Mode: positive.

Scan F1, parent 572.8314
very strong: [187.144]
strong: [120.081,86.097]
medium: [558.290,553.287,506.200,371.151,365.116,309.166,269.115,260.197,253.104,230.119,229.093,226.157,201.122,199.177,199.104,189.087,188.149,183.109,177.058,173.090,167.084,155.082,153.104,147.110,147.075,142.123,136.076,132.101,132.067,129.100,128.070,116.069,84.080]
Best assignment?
Low-mass fragments fit 155.082 C7H11N2O2+, 142.123 C8H16NO+, 136.076 C8H10NO+, 86.097 C5H12N+. Possible markers: 86.097 (leucine or isoleucine immonium). Elutes at 211 s.

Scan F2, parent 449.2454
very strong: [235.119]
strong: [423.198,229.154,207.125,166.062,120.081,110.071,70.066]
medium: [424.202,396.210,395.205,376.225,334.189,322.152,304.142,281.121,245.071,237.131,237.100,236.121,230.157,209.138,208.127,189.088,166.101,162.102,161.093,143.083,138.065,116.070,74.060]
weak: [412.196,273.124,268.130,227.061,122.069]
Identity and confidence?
Reads as magnesium adduct ion (MgC17H37N4O8+). Elutes at 220 s.

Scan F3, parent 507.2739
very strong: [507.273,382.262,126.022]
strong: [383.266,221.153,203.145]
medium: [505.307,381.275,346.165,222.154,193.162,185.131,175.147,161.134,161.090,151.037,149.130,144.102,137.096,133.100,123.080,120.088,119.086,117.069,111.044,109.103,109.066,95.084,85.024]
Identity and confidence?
Best ion formula, uncertain: C23H43N2O8S+. Elutes at 245 s.
Assigned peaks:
  111.044 = C6H7O2+
  117.069 = C9H9+
  119.086 = C9H11+
  123.080 = C8H11O+
  126.022 = C2H8NO3S+
  137.096 = C9H13O+
  144.102 = C7H14NO2+
  175.147 = C13H19+
  185.131 = C14H17+
  221.153 = C14H21O2+
  381.275 = C21H37N2O4+
  382.262 = C18H40NO5S+
  507.273 = C23H43N2O8S+ (precursor)

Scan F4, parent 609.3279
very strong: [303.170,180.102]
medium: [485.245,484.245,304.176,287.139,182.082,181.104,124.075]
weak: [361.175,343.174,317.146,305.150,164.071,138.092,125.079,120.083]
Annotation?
C33H45N4O7+; most likely C33H44N4O7 as [M+H]+. No structure assigned. Class: Tetrapyrroles and derivatives. Elutes at 278 s.
Assigned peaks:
  124.075 = C7H10NO+
  164.071 = C9H10NO2+
  180.102 = C10H14NO2+
  182.082 = C9H12NO3+
  287.139 = C16H19N2O3+
  303.170 = C17H23N2O3+
  317.146 = C12H21N4O6+
  484.245 = C26H34N3O6+
Ranked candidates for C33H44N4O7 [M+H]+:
  CCC1=C(C)C(Cc2[nH]c(Cc3[nH]c(CC4NC(=O)C(C)=C4CCO)c(C)c3CCC(=O)O)c(CCC(=O)O)c2C)NC1=O, p=0.30
  CC=C1C(=O)NC(Cc2[nH]c(Cc3[nH]c(=CC4NC(=O)C(C)C4CC)c(=CO)c3CCC(=O)O)c(CCC(=O)O)c2C)C1C, p=0.04
  CCC1C(=O)NC(Cc2[nH]c(Cc3[nH]c(C=C4NC(=O)C(C)C4CC)c(C)c3CCC(=O)O)c(CCC(=O)O)c2C)C1=CO, p=0.04
  something else, p=0.62

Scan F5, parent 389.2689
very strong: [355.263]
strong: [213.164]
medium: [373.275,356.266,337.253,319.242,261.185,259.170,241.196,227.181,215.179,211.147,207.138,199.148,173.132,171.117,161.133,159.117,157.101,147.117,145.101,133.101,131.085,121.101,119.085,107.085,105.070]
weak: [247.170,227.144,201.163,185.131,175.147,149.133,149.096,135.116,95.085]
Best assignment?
Composition C24H37O4+; not identified further. Elutes at 280 s.

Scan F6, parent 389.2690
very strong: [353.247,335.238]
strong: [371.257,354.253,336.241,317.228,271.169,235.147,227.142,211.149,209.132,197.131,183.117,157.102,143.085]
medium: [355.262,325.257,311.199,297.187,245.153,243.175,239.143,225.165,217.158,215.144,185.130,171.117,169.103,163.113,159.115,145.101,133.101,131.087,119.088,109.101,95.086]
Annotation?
Likely 7-Ketodeoxycholic acid, CC(CCC(=O)O)C1CCC2C3C(=O)CC4CC(O)CCC4(C)C3CC(O)C12C (C24H38O5, [M+H-H2O]+). Class: Steroids and steroid derivatives. Elutes at 300 s.
Assigned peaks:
  95.086 = C7H11+
  109.101 = C8H13+
  133.101 = C10H13+
  143.085 = C11H11+
  145.101 = C11H13+
  157.102 = C12H13+
  171.117 = C13H15+
  183.117 = C14H15+
  209.132 = C16H17+
  217.158 = C15H21O+
  227.142 = C16H19O+
  245.153 = C16H21O2+
  271.169 = C18H23O2+
  335.238 = C24H31O+ loss of 3 H2O
  353.247 = C24H33O2+ loss of 2 H2O
  371.257 = C24H35O3+ loss of H2O
Ranked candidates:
  7-Ketodeoxycholic acid, CC(CCC(=O)O)C1CCC2C3C(=O)CC4CC(O)CCC4(C)C3CC(O)C12C as [M+H-H2O]+, p=0.72
  9(11),(5beta)-Cholenic acid-3alpha-ol-12-one, CC(CCC(=O)O)C1CCC2C3CCC4CC(O)CCC4(C)C3=CC(=O)C12C as [M+H]+, p=0.04
  something else, p=0.24

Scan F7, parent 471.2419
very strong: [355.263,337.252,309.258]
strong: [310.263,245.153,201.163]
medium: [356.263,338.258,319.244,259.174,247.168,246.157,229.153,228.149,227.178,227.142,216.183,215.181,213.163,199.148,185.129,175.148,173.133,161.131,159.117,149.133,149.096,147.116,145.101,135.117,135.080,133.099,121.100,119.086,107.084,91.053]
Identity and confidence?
C24H39O7S+; most likely C24H38O7S as [M+H]+. No structure assigned. Elutes at 303 s.

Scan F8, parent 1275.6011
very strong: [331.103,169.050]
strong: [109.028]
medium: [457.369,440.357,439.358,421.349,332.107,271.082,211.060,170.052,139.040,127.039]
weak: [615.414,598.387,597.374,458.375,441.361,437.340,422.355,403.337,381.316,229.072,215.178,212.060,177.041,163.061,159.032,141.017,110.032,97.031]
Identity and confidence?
[M+H]+ of C61H94O28; probably Soyasaponin Af, CC(=O)OCC1OC(OC2C(O)COC(OC3C(O)C(C)(C)CC4C5=CCC6C7(C)CCC(OC8OC(C(=O)O)C(O)C(O)C8OC8OC(CO)C(O)C(O)C8O)C(C)(CO)C7CCC6(C)C5(C)CCC43C)C2O)C(OC(C)=O)C(OC(C)=O)C1OC(C)=O or a near isomer. Class: Organooxygen compounds. Elutes at 311 s.
Assigned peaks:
  109.028 = C6H5O2+
  127.039 = C6H7O3+
  139.040 = C7H7O3+
  141.017 = C6H5O4+
  163.061 = C6H11O5+
  169.050 = C8H9O4+
  211.060 = C10H11O5+
  271.082 = C12H15O7+
  331.103 = C14H19O9+
  439.358 = C30H47O2+
Ranked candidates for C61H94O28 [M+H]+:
  Soyasaponin Af, CC(=O)OCC1OC(OC2C(O)COC(OC3C(O)C(C)(C)CC4C5=CCC6C7(C)CCC(OC8OC(C(=O)O)C(O)C(O)C8OC8OC(CO)C(O)C(O)C8O)C(C)(CO)C7CCC6(C)C5(C)CCC43C)C2O)C(OC(C)=O)C(OC(C)=O)C1OC(C)=O, p=0.78
  something else, p=0.22

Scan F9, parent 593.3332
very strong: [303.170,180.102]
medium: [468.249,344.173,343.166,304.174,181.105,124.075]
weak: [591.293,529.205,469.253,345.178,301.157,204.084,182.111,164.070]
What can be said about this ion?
Tentatively Urobilinogen, CCC1=C(C)C(Cc2[nH]c(Cc3[nH]c(CC4NC(=O)C(C)=C4CC)c(C)c3CCC(=O)O)c(CCC(=O)O)c2C)NC1=O (C33H44N4O6, [M+H]+). Class: Tetrapyrroles and derivatives. Elutes at 324 s.
Assigned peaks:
  124.075 = C7H10NO+
  180.102 = C10H14NO2+
  303.170 = C17H23N2O3+
  343.166 = C19H23N2O4+
  344.173 = C19H24N2O4+•
  468.249 = C26H34N3O5+
Ranked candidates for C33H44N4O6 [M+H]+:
  Urobilinogen, CCC1=C(C)C(Cc2[nH]c(Cc3[nH]c(CC4NC(=O)C(C)=C4CC)c(C)c3CCC(=O)O)c(CCC(=O)O)c2C)NC1=O, p=0.65
  CCC1=C(C)C(Cc2[nH]c(Cc3[nH]c(CC4NC(=O)C(CC)=C4C)c(C)c3CCC(=O)O)c(CCC(=O)O)c2C)NC1=O, p=0.06
  something else, p=0.29

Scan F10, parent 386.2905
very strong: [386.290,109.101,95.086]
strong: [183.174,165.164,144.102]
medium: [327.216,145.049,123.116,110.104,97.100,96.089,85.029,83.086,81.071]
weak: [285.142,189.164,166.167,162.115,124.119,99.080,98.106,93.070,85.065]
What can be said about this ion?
C21H40NO5+; most likely C21H39NO5 as [M+H]+. No structure assigned. Elutes at 325 s.
Assigned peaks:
  83.086 = C6H11+
  95.086 = C7H11+
  97.100 = C7H13+
  109.101 = C8H13+
  123.116 = C9H15+
  144.102 = C7H14NO2+
  145.049 = C6H9O4+
  165.164 = C12H21+
  183.174 = C12H23O+
  327.216 = C18H31O5+ loss of C3H9N
  386.290 = C21H40NO5+ (precursor)

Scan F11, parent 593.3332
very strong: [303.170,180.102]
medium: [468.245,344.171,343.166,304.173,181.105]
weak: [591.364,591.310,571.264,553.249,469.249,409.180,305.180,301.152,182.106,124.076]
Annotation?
Tentatively Urobilinogen, CCC1=C(C)C(Cc2[nH]c(Cc3[nH]c(CC4NC(=O)C(C)=C4CC)c(C)c3CCC(=O)O)c(CCC(=O)O)c2C)NC1=O (C33H44N4O6, [M+H]+). Class: Tetrapyrroles and derivatives. Elutes at 326 s.
Assigned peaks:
  124.076 = C7H10NO+
  180.102 = C10H14NO2+
  303.170 = C17H23N2O3+
  343.166 = C19H23N2O4+
Ranked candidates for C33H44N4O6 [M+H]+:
  Urobilinogen, CCC1=C(C)C(Cc2[nH]c(Cc3[nH]c(CC4NC(=O)C(C)=C4CC)c(C)c3CCC(=O)O)c(CCC(=O)O)c2C)NC1=O, p=0.65
  CCC1=C(C)C(Cc2[nH]c(Cc3[nH]c(CC4NC(=O)C(CC)=C4C)c(C)c3CCC(=O)O)c(CCC(=O)O)c2C)NC1=O, p=0.06
  something else, p=0.29

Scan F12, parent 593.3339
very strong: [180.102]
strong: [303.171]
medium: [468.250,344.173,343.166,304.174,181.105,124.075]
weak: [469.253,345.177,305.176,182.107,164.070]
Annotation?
Tentatively Urobilinogen, CCC1=C(C)C(Cc2[nH]c(Cc3[nH]c(CC4NC(=O)C(C)=C4CC)c(C)c3CCC(=O)O)c(CCC(=O)O)c2C)NC1=O (C33H44N4O6, [M+H]+). Class: Tetrapyrroles and derivatives. Elutes at 329 s.
Assigned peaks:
  124.075 = C7H10NO+
  180.102 = C10H14NO2+
  303.171 = C17H23N2O3+
  343.166 = C19H23N2O4+
  468.250 = C26H34N3O5+
Ranked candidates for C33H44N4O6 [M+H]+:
  Urobilinogen, CCC1=C(C)C(Cc2[nH]c(Cc3[nH]c(CC4NC(=O)C(C)=C4CC)c(C)c3CCC(=O)O)c(CCC(=O)O)c2C)NC1=O, p=0.65
  CCC1=C(C)C(Cc2[nH]c(Cc3[nH]c(CC4NC(=O)C(CC)=C4C)c(C)c3CCC(=O)O)c(CCC(=O)O)c2C)NC1=O, p=0.06
  something else, p=0.29

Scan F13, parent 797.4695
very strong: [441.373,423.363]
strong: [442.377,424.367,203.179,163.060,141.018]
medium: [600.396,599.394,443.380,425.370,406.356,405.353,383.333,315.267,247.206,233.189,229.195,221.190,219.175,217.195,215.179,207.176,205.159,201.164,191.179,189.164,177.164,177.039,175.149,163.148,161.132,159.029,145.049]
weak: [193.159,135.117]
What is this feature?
Tentatively Soyasaponin III, CC1(C)CC(O)C2(C)CCC3(C)C(=CCC4C5(C)CCC(OC6OC(C(=O)O)C(O)C(O)C6OC6OC(CO)C(O)C(O)C6O)C(C)(CO)C5CCC43C)C2C1 or a related isomer (C42H68O14, [M+H]+). Class: Prenol lipids. Elutes at 329 s.
Assigned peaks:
  135.117 = C10H15+
  141.018 = C6H5O4+
  145.049 = C6H9O4+
  159.029 = C6H7O5+
  161.132 = C12H17+
  163.060 = C6H11O5+
  163.148 = C12H19+
  177.039 = C6H9O6+
  177.164 = C13H21+
  189.164 = C14H21+
  191.179 = C14H23+
  193.159 = C13H21O+
  201.164 = C15H21+
  203.179 = C15H23+
  205.159 = C14H21O+
  215.179 = C16H23+
  217.195 = C16H25+
  219.175 = C15H23O+
  221.190 = C15H25O+
  229.195 = C17H25+
  233.189 = C16H25O+
  247.206 = C17H27O+
  315.267 = C22H35O+
  405.353 = C30H45+
  423.363 = C30H47O+
  441.373 = C30H49O2+
  599.394 = C36H55O7+
Ranked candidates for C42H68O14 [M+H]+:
  Soyasaponin III, CC1(C)CC(O)C2(C)CCC3(C)C(=CCC4C5(C)CCC(OC6OC(C(=O)O)C(O)C(O)C6OC6OC(CO)C(O)C(O)C6O)C(C)(CO)C5CCC43C)C2C1, p=0.69
  CC1(C)CC2C3=CCC4C5(C)CCC(OC6OC(C(=O)O)C(O)C(O)C6OC6OC(CO)C(O)C(O)C6O)C(C)(CO)C5CCC4(C)C3(C)CCC2(C)CC1O, p=0.07
  something else, p=0.24

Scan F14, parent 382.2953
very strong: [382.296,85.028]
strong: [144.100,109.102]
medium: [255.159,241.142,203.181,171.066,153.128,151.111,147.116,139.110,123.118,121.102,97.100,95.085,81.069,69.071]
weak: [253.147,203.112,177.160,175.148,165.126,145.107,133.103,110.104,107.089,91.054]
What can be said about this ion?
Best ion formula, uncertain: C22H40NO4+. This scan alone may not settle the call. Elutes at 337 s.
Assigned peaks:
  69.071 = C5H9+
  85.028 = C4H5O2+
  91.054 = C7H7+
  95.085 = C7H11+
  109.102 = C8H13+
  121.102 = C9H13+
  123.118 = C9H15+
  147.116 = C11H15+
  151.111 = C10H15O+
  153.128 = C10H17O+
  171.066 = C8H11O4+
  175.148 = C13H19+
  255.159 = C14H23O4+
  382.296 = C22H40NO4+ (precursor)

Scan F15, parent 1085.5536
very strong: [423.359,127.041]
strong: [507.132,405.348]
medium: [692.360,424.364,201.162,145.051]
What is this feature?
Composition C54H85O22+; not identified further. This scan alone may not settle the call. Elutes at 339 s.

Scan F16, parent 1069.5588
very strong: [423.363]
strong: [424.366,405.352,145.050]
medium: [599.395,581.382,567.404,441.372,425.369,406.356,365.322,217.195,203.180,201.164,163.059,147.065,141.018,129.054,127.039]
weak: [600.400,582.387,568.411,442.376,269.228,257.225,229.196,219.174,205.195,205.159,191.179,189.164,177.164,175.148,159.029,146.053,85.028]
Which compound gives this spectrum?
[M+H]+ of C54H84O21; probably Soyasaponin bg, CC1=C(O)C(=O)CC(OC2CC(C)(C)CC3C4=CCC5C6(C)CCC(OC7OC(C(=O)O)C(O)C(O)C7OC7OC(CO)C(O)C(O)C7OC7OC(C)C(O)C(O)C7O)C(C)(CO)C6CCC5(C)C4(C)CCC23C)O1 or a near isomer. Elutes at 342 s.
Assigned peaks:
  127.039 = C6H7O3+
  129.054 = C6H9O3+
  141.018 = C6H5O4+
  145.050 = C6H9O4+
  147.065 = C6H11O4+
  163.059 = C6H11O5+
  177.164 = C13H21+
  189.164 = C14H21+
  201.164 = C15H21+
  203.180 = C15H23+
  205.159 = C14H21O+
  217.195 = C16H25+
  405.352 = C30H45+
  423.363 = C30H47O+
  441.372 = C30H49O2+
  599.395 = C36H55O7+
Ranked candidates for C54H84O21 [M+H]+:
  Soyasaponin bg, CC1=C(O)C(=O)CC(OC2CC(C)(C)CC3C4=CCC5C6(C)CCC(OC7OC(C(=O)O)C(O)C(O)C7OC7OC(CO)C(O)C(O)C7OC7OC(C)C(O)C(O)C7O)C(C)(CO)C6CCC5(C)C4(C)CCC23C)O1, p=0.72
  something else, p=0.28

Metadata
Sample origin: Acinonyx jubatus
MS platform: maXis
Study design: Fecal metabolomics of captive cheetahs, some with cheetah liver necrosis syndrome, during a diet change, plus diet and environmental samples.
Treatment: Special Beef diet
Health: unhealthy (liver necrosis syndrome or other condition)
Material: feces
Title: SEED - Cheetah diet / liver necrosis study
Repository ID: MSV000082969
